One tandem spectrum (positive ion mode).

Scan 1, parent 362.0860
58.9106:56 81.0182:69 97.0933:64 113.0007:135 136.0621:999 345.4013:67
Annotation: Best ion formula, uncertain: C11H17N5O7P+. Observed at 254 s.
Peak assignments: 81.0182: CH5O4+; 136.0621: C5H6N5+
Ranked candidates for C11H16N5O7P [M+H]+: 15% COP(=O)(O)OCC1OC(n2cnc3c(N)ncnc32)C(O)C1O; 7% 2'-O-methyladenosine 5'-monophosphate, COC1C(O)C(COP(=O)(O)O)OC1n1cnc2c(N)ncnc21; 6% COC1C(O)C(OOP(O)CO)OC1n1cnc2c(N)ncnc21; 6% CC1(O)C(O)C(OOP(O)CO)OC1n1cnc2c(N)ncnc21; 4% COC1C(O)C(OCP(=O)(O)O)OC1n1cnc2c(N)ncnc21; 62% something else

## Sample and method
Instrument: Thermo Fusion
Run type: standard
Material: metabolite standards
Data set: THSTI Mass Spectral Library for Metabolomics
Tags: metabolomics, standards
